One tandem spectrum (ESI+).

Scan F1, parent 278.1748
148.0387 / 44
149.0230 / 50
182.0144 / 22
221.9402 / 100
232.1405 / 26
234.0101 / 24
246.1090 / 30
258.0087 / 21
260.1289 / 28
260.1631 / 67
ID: Precursor loses H2O to 260.1631. Likely formula C16H23NO3 ([M+H]+, ion C16H24NO3+). Retention 7.8 min.

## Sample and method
Source given for the study: environmental samples
Mass spectrometer: LTQ Orbitrap Elite
Material: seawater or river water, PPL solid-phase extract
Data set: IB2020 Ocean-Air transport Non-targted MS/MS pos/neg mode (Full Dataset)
